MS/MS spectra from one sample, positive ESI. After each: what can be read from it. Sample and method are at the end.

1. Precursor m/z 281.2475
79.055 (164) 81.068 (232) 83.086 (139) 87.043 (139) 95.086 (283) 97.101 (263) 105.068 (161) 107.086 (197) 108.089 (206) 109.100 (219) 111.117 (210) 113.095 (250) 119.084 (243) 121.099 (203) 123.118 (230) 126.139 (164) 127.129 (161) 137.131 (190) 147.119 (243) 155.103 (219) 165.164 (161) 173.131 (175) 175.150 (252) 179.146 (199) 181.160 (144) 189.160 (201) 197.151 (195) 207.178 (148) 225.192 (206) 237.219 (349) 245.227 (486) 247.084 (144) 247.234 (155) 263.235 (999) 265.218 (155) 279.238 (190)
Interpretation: The ion is C18H33O2+. Some main peaks are unassigned, so the spectrum may be mixed. Observed at 6.1 min.

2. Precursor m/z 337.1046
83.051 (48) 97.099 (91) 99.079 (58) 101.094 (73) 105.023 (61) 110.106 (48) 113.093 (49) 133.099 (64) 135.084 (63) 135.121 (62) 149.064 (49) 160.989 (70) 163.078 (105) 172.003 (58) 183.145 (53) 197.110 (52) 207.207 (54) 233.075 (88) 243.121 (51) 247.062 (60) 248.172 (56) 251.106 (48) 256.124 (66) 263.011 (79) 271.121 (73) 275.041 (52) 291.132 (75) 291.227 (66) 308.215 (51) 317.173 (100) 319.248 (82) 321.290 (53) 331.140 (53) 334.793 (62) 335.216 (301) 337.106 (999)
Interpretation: Tentative composition C18H18NaO5+. This ion alone may not settle the call. Observed at 6.2 min.

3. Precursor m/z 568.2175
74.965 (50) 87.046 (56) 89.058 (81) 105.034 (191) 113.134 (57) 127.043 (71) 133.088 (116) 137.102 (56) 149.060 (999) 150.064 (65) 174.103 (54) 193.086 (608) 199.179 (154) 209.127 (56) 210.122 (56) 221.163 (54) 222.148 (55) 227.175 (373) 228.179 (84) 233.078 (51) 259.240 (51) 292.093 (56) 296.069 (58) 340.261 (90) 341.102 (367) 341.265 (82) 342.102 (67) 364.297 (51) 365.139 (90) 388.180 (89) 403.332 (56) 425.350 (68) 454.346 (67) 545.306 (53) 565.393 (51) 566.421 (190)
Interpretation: Tentative composition C30H34NO10+. This ion alone may not settle the call. (p = 0.89). Observed at 6.2 min.
Peak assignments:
105.034 C7H5O+
149.060 C9H9O2+
193.086 C11H13O3+
222.148 C13H20NO2+
341.102 C19H17O6+
365.139 C22H21O5+

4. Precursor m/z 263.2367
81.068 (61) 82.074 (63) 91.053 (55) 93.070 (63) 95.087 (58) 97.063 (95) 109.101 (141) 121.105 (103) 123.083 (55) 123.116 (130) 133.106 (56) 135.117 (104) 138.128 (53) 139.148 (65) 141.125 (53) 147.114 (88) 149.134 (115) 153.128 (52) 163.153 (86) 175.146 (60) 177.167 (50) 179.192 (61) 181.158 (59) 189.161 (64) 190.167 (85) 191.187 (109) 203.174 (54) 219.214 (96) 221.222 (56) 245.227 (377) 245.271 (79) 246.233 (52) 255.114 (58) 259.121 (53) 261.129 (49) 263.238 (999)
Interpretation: The ion is C18H31O+. Observed at 6.3 min.

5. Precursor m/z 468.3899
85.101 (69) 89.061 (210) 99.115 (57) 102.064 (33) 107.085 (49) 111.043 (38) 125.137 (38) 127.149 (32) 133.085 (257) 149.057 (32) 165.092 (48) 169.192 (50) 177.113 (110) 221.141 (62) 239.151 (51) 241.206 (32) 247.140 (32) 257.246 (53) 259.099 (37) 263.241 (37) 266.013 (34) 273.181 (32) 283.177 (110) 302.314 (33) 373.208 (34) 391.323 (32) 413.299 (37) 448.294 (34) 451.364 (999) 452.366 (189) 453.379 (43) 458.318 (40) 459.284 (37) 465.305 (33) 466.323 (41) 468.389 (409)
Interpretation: Tentatively Hexaethylene glycol monododecyl ether, CCCCCCCCCCCCOCCOCCOCCOCCOCCOCCO or a related isomer (C24H50O7, [M+NH4]+). Class: Organooxygen compounds. (p = 0.66). Observed at 6.5 min.
Structure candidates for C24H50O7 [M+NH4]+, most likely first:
Hexaethylene glycol monododecyl ether, CCCCCCCCCCCCOCCOCCOCCOCCOCCOCCO, p=0.66
something else, p=0.34
Peak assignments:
85.101 C6H13+
107.085 C8H11+
165.092 C10H13O2+
239.151 C10H23O6+
257.246 C16H33O2+
283.177 C12H27O7+
451.364 C24H51O7+
468.389 precursor

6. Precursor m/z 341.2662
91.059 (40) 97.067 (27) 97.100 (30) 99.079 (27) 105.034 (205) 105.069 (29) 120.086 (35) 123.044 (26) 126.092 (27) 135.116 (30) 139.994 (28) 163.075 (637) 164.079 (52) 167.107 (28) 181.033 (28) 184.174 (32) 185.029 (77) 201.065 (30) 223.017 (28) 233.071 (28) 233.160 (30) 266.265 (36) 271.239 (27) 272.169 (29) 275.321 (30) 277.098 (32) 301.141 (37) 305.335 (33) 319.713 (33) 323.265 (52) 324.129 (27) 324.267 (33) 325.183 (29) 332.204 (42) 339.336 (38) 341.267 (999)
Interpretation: Formula candidates: C20H37O4+ (score 0.14, explains 37%). Observed at 6.6 min.

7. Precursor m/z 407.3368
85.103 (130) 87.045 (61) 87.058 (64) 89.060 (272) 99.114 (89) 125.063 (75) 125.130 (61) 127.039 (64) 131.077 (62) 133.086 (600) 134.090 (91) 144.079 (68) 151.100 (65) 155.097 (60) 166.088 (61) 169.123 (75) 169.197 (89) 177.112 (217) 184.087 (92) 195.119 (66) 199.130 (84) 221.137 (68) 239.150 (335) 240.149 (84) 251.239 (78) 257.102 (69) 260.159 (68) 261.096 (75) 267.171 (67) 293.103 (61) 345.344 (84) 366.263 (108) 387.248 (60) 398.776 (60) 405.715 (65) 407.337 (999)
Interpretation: Tentatively Laureth-5, CCCCCCCCCCCCOCCOCCOCCOCCOCCO or a related isomer (C22H46O6, [M+H]+). Observed at 6.6 min.

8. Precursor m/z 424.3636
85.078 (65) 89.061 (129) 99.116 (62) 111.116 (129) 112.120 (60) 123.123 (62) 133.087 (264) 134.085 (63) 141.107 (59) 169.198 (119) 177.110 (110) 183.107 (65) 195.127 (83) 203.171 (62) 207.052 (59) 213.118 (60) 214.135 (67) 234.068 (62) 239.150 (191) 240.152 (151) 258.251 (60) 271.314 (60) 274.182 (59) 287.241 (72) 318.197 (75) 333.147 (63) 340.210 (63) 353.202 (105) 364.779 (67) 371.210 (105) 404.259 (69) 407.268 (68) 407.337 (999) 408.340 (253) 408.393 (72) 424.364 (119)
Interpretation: [M+NH4]+ of C22H46O6; probably Laureth-5, CCCCCCCCCCCCOCCOCCOCCOCCOCCO or a near isomer. (p = 0.83). Observed at 6.6 min.
Structure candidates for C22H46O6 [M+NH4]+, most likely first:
Laureth-5, CCCCCCCCCCCCOCCOCCOCCOCCOCCO, p=0.83
something else, p=0.17
Peak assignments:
99.116 C7H15+
111.116 C8H15+
239.150 C10H23O6+
407.337 C22H47O6+
424.364 precursor

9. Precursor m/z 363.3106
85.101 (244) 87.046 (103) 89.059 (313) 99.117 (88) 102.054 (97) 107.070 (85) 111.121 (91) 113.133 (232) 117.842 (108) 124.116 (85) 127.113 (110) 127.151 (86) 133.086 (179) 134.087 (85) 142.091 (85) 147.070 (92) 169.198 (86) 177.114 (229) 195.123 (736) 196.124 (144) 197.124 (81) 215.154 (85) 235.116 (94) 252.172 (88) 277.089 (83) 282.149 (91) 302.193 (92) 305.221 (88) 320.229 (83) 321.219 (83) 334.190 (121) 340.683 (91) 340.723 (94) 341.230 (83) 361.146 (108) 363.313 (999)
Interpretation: Tentatively 3,6,9,12-Tetraoxatetracosan-1-ol, CCCCCCCCCCCCOCCOCCOCCOCCO or a related isomer (C20H42O5, [M+H]+). Observed at 6.6 min.

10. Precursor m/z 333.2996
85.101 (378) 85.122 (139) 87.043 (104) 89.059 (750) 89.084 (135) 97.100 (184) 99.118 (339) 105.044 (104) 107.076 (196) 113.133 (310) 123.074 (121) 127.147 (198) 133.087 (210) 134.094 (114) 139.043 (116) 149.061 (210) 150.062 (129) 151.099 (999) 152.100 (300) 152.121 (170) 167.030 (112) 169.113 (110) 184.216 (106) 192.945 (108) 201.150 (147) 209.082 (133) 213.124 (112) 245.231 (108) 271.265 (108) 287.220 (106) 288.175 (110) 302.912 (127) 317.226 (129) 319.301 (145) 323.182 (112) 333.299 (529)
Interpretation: Tentative composition C19H41O4+. Some main peaks are unassigned, so the spectrum may be mixed. Observed at 6.9 min.

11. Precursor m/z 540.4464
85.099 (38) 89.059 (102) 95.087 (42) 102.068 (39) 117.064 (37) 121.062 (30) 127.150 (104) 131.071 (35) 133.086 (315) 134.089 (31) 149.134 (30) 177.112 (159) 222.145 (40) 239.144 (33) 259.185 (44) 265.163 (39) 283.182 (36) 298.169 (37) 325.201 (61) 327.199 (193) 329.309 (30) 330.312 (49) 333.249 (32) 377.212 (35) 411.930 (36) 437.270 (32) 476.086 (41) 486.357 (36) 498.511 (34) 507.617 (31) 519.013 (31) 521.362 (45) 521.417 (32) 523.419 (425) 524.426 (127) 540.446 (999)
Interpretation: Tentative composition C28H62NO8+. (p = 0.57). Observed at 7.0 min.
Structure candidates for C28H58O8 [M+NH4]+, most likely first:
CCCCCCCCCCCCCCOCCOCCOCCOCCOCCOCCOCCO, p=0.45
something else, p=0.55
Peak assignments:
131.071 C6H11O3+
149.134 C11H17+
265.163 C12H25O6+
327.199 C14H31O8+
523.419 C28H59O8+
540.446 precursor

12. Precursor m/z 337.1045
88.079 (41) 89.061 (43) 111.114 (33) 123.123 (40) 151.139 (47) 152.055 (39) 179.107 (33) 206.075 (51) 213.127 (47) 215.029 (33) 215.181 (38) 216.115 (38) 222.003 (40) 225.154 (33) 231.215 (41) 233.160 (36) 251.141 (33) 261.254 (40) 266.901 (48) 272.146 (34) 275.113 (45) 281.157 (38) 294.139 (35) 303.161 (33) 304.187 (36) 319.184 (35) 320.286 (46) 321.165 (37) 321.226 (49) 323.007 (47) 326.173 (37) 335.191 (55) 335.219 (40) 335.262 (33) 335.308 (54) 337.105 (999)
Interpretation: Tentative composition C18H18NaO5+. This ion alone may not settle the call. Observed at 7.1 min.

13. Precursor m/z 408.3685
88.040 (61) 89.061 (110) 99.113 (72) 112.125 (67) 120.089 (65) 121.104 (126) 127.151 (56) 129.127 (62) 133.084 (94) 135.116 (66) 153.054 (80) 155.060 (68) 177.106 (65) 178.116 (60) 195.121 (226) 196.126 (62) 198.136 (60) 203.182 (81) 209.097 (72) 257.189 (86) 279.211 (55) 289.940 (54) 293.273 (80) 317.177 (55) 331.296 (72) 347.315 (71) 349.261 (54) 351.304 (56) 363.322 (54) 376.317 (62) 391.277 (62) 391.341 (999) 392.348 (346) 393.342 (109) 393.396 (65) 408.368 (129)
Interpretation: Tentatively 2-[2-[2-(2-tetradecoxyethoxy)ethoxy]ethoxy]ethanol, CCCCCCCCCCCCCCOCCOCCOCCOCCO or a related isomer (C22H46O5, [M+NH4]+). Class: Organooxygen compounds. A better scan would help confirm this. (p = 0.56). Observed at 7.1 min.
Structure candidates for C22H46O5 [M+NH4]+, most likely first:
2-[2-[2-(2-tetradecoxyethoxy)ethoxy]ethoxy]ethanol, CCCCCCCCCCCCCCOCCOCCOCCOCCO, p=0.56
something else, p=0.44
Peak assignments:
129.127 C8H17O+
135.116 C10H15+
195.121 C8H19O5+
347.315 C20H43O4+
391.341 C22H47O5+
408.368 precursor

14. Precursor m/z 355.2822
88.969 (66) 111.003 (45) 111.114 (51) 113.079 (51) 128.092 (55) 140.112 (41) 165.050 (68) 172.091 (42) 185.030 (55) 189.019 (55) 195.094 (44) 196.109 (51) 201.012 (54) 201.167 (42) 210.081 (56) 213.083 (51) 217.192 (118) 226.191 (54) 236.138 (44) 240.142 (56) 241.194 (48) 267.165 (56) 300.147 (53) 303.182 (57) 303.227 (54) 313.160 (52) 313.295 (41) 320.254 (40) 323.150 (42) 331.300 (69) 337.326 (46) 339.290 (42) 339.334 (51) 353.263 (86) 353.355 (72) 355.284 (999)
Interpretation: Tentative composition C19H40NaO4+. This ion alone may not settle the call. Observed at 7.1 min.

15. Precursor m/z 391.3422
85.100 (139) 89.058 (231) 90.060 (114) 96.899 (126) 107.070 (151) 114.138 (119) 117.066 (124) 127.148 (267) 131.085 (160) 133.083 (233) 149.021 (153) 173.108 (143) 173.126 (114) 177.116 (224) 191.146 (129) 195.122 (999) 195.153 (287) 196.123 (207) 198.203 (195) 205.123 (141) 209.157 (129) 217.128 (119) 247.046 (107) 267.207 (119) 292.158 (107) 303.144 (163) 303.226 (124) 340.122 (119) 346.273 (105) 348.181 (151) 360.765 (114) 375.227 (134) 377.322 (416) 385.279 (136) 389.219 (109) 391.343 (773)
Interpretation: Tentative composition C22H47O5+. A better scan would help confirm this. Some main peaks are unassigned, so the spectrum may be mixed. Observed at 7.1 min.

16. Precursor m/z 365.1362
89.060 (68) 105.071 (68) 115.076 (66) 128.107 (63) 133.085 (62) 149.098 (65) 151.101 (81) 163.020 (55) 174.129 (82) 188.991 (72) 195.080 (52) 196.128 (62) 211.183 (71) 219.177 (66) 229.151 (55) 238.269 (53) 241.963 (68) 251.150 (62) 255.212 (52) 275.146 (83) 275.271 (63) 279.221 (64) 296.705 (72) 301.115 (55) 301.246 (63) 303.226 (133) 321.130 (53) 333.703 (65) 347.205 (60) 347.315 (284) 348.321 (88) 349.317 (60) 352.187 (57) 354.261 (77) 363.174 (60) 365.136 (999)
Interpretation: The ion is C20H22NaO5+. This ion alone may not settle the call. Observed at 7.2 min.

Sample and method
Organism or sample type: Homo sapiens
Instrument: maXis (Bruker Daltonics maXis series)
Preparation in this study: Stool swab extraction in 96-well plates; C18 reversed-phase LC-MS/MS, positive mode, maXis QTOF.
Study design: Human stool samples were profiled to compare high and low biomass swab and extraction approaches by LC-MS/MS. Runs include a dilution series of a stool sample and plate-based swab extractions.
Material: human stool
Data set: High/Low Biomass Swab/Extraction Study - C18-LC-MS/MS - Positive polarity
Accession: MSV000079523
